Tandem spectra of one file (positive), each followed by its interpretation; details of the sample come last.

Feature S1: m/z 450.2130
mass 199.1128 i 10 assignment C14H15O+
mass 200.1186 i 4
mass 201.1286 i 15 assignment C14H17O+
mass 217.1234 i 4 assignment C14H17O2+
mass 257.1786 i 8
mass 274.1814 i 80 assignment C17H24NO2+
mass 275.1855 i 16
mass 450.2132 i 100 assignment precursor
Annotation: Likely formula C23H31NO8 ([M+H]+, ion C23H32NO8+). (p = 0.83). tR 2.4 min.
Ranked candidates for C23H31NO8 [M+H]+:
  C[N+]1([O-])CCC23CCCCC2C1Cc1ccc(OC2OC(C(=O)O)C(O)C(O)C2O)cc13 (in silico) (0.11)
  CN1CCC23CCCCC2C1C(O)c1ccc(OC2OC(C(=O)O)C(O)C(O)C2O)cc13 (0.11)
  other (0.78)

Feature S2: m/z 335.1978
mass 100.0758 i 100 assignment C5H10NO+
mass 121.0291 i 19 assignment C7H5O2+
mass 139.0384 i 5
mass 144.0477 i 5
mass 162.0558 i 32 assignment C9H8NO2+
mass 169.1346 i 82 assignment C9H17N2O+
mass 194.9974 i 4
mass 199.0212 i 5
mass 213.0088 i 13
mass 217.0344 i 5
mass 231.0189 i 5
mass 250.9386 i 6
mass 258.9644 i 21
mass 276.9756 i 4
Annotation: Ion formula probably C18H27N2O4+. A better scan would help confirm this. (p = 0.84). tR 2.4 min.

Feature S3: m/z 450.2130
mass 199.1132 i 9 assignment C14H15O+
mass 201.1286 i 15 assignment C14H17O+
mass 217.1234 i 7 assignment C14H17O2+
mass 257.1784 i 7
mass 274.1815 i 100 assignment C17H24NO2+
mass 275.1851 i 20
mass 450.2134 i 98 assignment precursor
Annotation: Likely formula C23H31NO8 ([M+H]+, ion C23H32NO8+). (p = 0.83). tR 2.4 min.
Ranked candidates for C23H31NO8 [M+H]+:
  C[N+]1([O-])CCC23CCCCC2C1Cc1ccc(OC2OC(C(=O)O)C(O)C(O)C2O)cc13 (in silico) (0.11)
  CN1CCC23CCCCC2C1C(O)c1ccc(OC2OC(C(=O)O)C(O)C(O)C2O)cc13 (0.11)
  other (0.78)

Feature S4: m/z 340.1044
mass 113.0233 i 6 assignment C5H5O3+
mass 121.0289 i 11 assignment C7H5O2+
mass 141.0193 i 5 assignment C6H5O4+
mass 162.0558 i 5 assignment C9H8NO2+
mass 164.0716 i 100 assignment C9H10NO2+
mass 165.0743 i 9
mass 208.0308 i 5
mass 226.0409 i 6
mass 234.0093 i 4
mass 252.0190 i 11
mass 270.0292 i 9
Annotation: Ion formula C15H18NO8+; adduct and structure open. Likely class: Organooxygen compounds. A better scan would help confirm this. (p = 0.92). tR 2.5 min.
Ranked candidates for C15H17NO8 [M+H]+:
  C=CC(=O)Nc1ccc(OC2OC(C(=O)O)C(O)C(O)C2O)cc1 (0.04)
  6-Hydroxy-5-methoxyindole glucuronide, COc1cc2cc[nH]c2cc1OC1OC(C(=O)O)C(O)C(O)C1O (0.04)
  5-Hydroxy-6-methoxyindole glucuronide, COc1cc2[nH]ccc2cc1OC1OC(C(=O)O)C(O)C(O)C1O (0.03)
  other (0.89)

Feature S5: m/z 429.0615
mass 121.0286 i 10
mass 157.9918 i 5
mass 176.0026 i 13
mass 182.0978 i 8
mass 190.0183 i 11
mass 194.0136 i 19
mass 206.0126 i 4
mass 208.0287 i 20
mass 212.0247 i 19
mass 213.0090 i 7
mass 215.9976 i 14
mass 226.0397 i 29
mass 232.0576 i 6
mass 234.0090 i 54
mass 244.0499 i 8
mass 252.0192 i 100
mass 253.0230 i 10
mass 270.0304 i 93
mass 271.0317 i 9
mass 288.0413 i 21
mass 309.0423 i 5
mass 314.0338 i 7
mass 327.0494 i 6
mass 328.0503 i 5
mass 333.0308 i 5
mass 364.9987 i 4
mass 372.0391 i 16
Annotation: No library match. Formula candidates: C16H17N2O10S+ 0.20. Losses from the precursor: C2H8NO4P to 288.0413. tR 2.5 min.

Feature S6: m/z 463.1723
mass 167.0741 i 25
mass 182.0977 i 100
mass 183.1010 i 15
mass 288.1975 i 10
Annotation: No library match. Formula: undetermined. tR 2.6 min.

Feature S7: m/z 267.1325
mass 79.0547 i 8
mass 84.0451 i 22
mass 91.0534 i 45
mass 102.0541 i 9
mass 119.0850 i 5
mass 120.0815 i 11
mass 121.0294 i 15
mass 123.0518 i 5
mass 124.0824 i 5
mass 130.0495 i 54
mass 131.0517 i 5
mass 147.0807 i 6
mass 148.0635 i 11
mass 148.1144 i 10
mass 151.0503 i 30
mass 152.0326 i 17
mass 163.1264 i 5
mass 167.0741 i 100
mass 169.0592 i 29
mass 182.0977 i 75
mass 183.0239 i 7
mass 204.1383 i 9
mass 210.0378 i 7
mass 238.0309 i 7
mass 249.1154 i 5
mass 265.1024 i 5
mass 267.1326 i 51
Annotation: Ion formula C11H20N2NaO4+; adduct and structure open. A better scan would help confirm this. tR 2.6 min.

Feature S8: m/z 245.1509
mass 83.0609 i 6 assignment C4H7N2+
mass 84.0449 i 44 assignment C4H6NO+
mass 109.0660 i 6 assignment C7H9O+
mass 116.1080 i 6 assignment C6H14NO+
mass 121.0290 i 45 assignment C7H5O2+
mass 122.0314 i 5
mass 129.0670 i 9 assignment C5H9N2O2+
mass 130.0506 i 100 assignment C5H8NO3+
mass 131.0549 i 5
mass 147.0776 i 13 assignment C5H11N2O3+ loss of C6H10O
mass 157.9908 i 5
mass 167.0739 i 5
mass 176.0039 i 12
mass 180.1411 i 5
mass 190.0195 i 9
mass 194.0141 i 16
mass 198.1493 i 5
mass 208.0281 i 13
mass 212.0239 i 16
mass 226.0413 i 15
mass 234.0085 i 5
Annotation: [M+H]+ of C11H20N2O4; probably hexanoylglutamine, CCCCCC(=O)NC(CCC(N)=O)C(=O)O or a near isomer. Likely class: Carboxylic acids and derivatives. (p = 0.77). tR 2.6 min.
Ranked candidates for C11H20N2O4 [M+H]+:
  hexanoylglutamine, CCCCCC(=O)NC(CCC(N)=O)C(=O)O (0.18)
  isocaproylglutamine, CC(C)CCC(=O)NC(CCC(N)=O)C(=O)O (0.05)
  other (0.77)

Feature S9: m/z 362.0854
mass 85.0285 i 9 assignment C4H5O2+
mass 100.0761 i 8 assignment C5H10NO+
mass 105.0340 i 16 assignment C7H5O+
mass 107.0877 i 5
mass 121.0281 i 16 assignment C7H5O2+
mass 121.0654 i 8 assignment C8H9O+
mass 137.0938 i 9
mass 139.0761 i 26 assignment C8H11O2+
mass 140.0812 i 6
mass 141.0193 i 6 assignment C6H5O4+
mass 144.0464 i 12
mass 144.1024 i 10 assignment C7H14NO2+
mass 147.0821 i 6 assignment C10H11O+
mass 153.0938 i 12
mass 163.0724 i 7
mass 165.0908 i 13 assignment C10H13O2+
mass 184.0387 i 12 assignment C9H7NNaO2+
mass 186.0541 i 100 assignment C9H9NNaO2+
mass 187.0584 i 5
mass 198.0906 i 10 assignment C11H13NNaO+
mass 199.0203 i 9
mass 204.0671 i 10 assignment C11H10NO3+
mass 244.1041 i 6
mass 305.1537 i 17
mass 318.2233 i 6
mass 327.1240 i 6
mass 360.2035 i 10
Annotation: Likely formula C15H17NO8 ([M+Na]+, ion C15H17NNaO8+). Another ion of the same compound would help confirm this. (p = 0.79). tR 2.7 min.

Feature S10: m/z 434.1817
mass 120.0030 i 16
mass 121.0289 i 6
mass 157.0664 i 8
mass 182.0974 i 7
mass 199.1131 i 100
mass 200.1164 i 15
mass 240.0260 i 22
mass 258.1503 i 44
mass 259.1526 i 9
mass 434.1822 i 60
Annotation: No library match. Formula: undetermined. Losses from the precursor: C6H8O6 to 258.1503. tR 2.7 min.

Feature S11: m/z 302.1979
mass 79.0539 i 6 assignment C6H7+
mass 81.0702 i 100 assignment C6H9+
mass 85.0282 i 30 assignment C4H5O2+
mass 95.0137 i 8 assignment C5H3O2+
mass 99.0805 i 68 assignment C6H11O+
mass 100.0835 i 6
mass 103.0390 i 6 assignment C4H7O3+
mass 105.0700 i 7 assignment C8H9+
mass 109.0663 i 11 assignment C7H9O+
mass 113.0230 i 11 assignment C5H5O3+
mass 121.0274 i 35
mass 130.0655 i 17 assignment C9H8N+
mass 131.0344 i 9 assignment C5H7O4+
mass 132.0796 i 18
mass 138.0928 i 6 assignment C8H12NO+
mass 141.0185 i 30 assignment C6H5O4+
mass 144.0839 i 10
mass 144.1014 i 26
mass 145.0495 i 8 assignment C6H9O4+
mass 159.0316 i 7
mass 159.0925 i 64
mass 160.0965 i 8
mass 201.0152 i 10
mass 208.0343 i 6
mass 212.0330 i 8
mass 243.1239 i 12 assignment C12H19O5+ loss of C3H9N
mass 285.1249 i 8
mass 302.1968 i 72 assignment precursor
Annotation: Ion formula probably C15H28NO5+. (p = 0.87). tR 2.8 min.

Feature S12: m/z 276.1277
mass 79.0540 i 7 assignment C6H7+
mass 91.0547 i 16 assignment C7H7+
mass 93.0697 i 28 assignment C7H9+
mass 94.0709 i 5
mass 107.0493 i 18 assignment C7H7O+
mass 107.0862 i 11 assignment C8H11+
mass 117.0700 i 21 assignment C9H9+
mass 121.0312 i 13
mass 121.0652 i 30 assignment C8H9O+
mass 135.0809 i 100 assignment C9H11O+
mass 136.0845 i 7
mass 145.0656 i 7 assignment C10H9O+
mass 149.0608 i 9 assignment C9H9O2+
mass 153.0924 i 8 assignment C9H13O2+
mass 157.9943 i 5
mass 163.0759 i 48 assignment C10H11O2+
mass 173.0595 i 10
mass 181.0867 i 17 assignment C10H13O3+ loss of C2H9NOS
mass 190.0216 i 8
mass 194.0156 i 5
mass 208.0276 i 10
mass 212.0238 i 8
mass 215.1084 i 33
mass 217.1219 i 16
mass 226.0419 i 5
mass 234.9540 i 18
mass 270.0324 i 5
mass 274.1826 i 57
Annotation: Ion formula probably C12H22NO4S+. (p = 0.66). tR 2.8 min.

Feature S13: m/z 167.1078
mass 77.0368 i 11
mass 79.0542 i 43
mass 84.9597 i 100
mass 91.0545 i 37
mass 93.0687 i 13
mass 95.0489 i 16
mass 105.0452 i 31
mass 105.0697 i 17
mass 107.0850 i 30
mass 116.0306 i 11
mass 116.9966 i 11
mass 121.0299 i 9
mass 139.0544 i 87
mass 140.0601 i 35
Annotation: Likely formula C10H14O2 ([M+H]+, ion C10H15O2+). tR 2.9 min.

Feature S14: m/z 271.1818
mass 107.0490 i 6 assignment C7H7O+
mass 167.0743 i 90 assignment C12H9N+•
mass 168.0774 i 11
mass 182.0973 i 100 assignment C13H12N+ loss of C4H11NO
mass 183.0996 i 9
Annotation: [M+H]+ of C17H22N2O; probably Doxylamine, CN(C)CCOC(C)(c1ccccc1)c1ccccn1 or a near isomer. Likely class: Benzene and substituted derivatives. (p = 0.77). tR 2.9 min.
Ranked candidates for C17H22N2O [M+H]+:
  Doxylamine, CN(C)CCOC(C)(c1ccccc1)c1ccccn1 (0.45)
  other (0.55)

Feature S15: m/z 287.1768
mass 106.0864 i 36 assignment C4H12NO2+
mass 167.0739 i 76 assignment C12H9N+•
mass 168.0773 i 9
mass 182.0975 i 100 assignment C13H12N+
mass 183.1008 i 12
mass 211.1004 i 6
mass 226.1238 i 25 assignment C15H16NO+ loss of C2H7NO
Annotation: Likely CC(OCC[N+](C)(C)[O-])(c1ccccc1)c1ccccn1 (C17H22N2O2, [M+H]+). Likely class: Benzene and substituted derivatives. (p = 0.72). tR 2.9 min.
Ranked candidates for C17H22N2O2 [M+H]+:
  CC(OCC[N+](C)(C)[O-])(c1ccccc1)c1ccccn1 (0.72)
  other (0.28)

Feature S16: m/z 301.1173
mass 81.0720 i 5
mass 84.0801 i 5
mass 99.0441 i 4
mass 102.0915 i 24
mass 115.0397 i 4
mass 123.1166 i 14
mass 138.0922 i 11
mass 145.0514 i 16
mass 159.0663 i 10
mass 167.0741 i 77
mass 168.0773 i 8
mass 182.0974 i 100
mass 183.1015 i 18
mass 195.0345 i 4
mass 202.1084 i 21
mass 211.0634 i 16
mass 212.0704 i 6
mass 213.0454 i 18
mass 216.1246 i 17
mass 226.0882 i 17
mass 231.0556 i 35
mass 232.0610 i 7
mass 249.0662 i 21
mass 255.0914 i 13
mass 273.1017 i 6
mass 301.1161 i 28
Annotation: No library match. Formula: undetermined. By mass alone: 138.0922 C8H12NO+, 123.1166 C9H15+. tR 3.0 min.

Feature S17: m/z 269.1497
mass 81.0703 i 5 assignment C6H9+
mass 83.0855 i 10 assignment C6H11+
mass 84.0439 i 20 assignment C4H6NO+
mass 85.0285 i 73 assignment C4H5O2+
mass 93.0700 i 6 assignment C7H9+
mass 95.0863 i 21 assignment C7H11+
mass 121.0291 i 42 assignment C7H5O2+
mass 123.0803 i 5 assignment C8H11O+
mass 129.0651 i 4
mass 130.0501 i 50 assignment C5H8NO3+
mass 144.1053 i 5
mass 147.0735 i 4
mass 167.0734 i 86 assignment C12H9N+•
mass 168.0779 i 7
mass 182.0977 i 100
mass 183.0994 i 8
mass 213.1127 i 13 assignment C11H17O4+ loss of C2H4N2
mass 217.0763 i 4
mass 239.9649 i 4
mass 241.0413 i 5
Annotation: Likely formula C13H20N2O4 ([M+H]+, ion C13H21N2O4+). Likely class: Carboxylic acids and derivatives. (p = 0.82). tR 3.1 min.

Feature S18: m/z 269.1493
mass 81.0703 i 10 assignment C6H9+
mass 84.0439 i 19 assignment C4H6NO+
mass 84.0793 i 6
mass 85.0289 i 15 assignment C4H5O2+
mass 93.0688 i 10
mass 95.0853 i 24 assignment C7H11+
mass 96.0894 i 6
mass 98.9746 i 4
mass 110.0725 i 5
mass 121.0273 i 10
mass 121.0648 i 5 assignment C8H9O+
mass 123.0806 i 7 assignment C8H11O+
mass 123.1164 i 6 assignment C9H15+
mass 130.0501 i 44 assignment C5H8NO3+
mass 147.0796 i 10
mass 167.0739 i 100 assignment C12H9N+•
mass 168.0795 i 5
mass 181.0943 i 5
mass 182.0977 i 90
mass 198.0345 i 8
mass 199.0630 i 5
mass 211.1294 i 4
mass 217.0753 i 7
mass 241.0416 i 4
mass 241.9629 i 5
Annotation: Likely formula C13H20N2O4 ([M+H]+, ion C13H21N2O4+). Likely class: Carboxylic acids and derivatives. (p = 0.81). tR 3.1 min.

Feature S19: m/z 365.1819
mass 93.0703 i 17 assignment C7H9+
mass 95.0856 i 48 assignment C7H11+
mass 107.0856 i 38 assignment C8H11+
mass 109.1017 i 9 assignment C8H13+
mass 113.0234 i 4 assignment C5H5O3+
mass 135.1173 i 74 assignment C10H15+
mass 136.1208 i 5
mass 141.0190 i 10 assignment C6H5O4+
mass 153.1285 i 100 assignment C10H17O+
mass 154.1323 i 7
Annotation: Likely formula C16H28O9 ([M+H]+, ion C16H29O9+). (p = 0.90). tR 3.2 min.

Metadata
Source: Homo sapiens
Instrument: impact
Study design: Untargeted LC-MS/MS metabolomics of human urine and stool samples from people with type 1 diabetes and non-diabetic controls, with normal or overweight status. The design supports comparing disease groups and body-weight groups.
This injection: clinical group: type 1 diabetes; method: C18 RP-UHPLC, positive mode, Bruker Maxis Impact; material: Urine
Study: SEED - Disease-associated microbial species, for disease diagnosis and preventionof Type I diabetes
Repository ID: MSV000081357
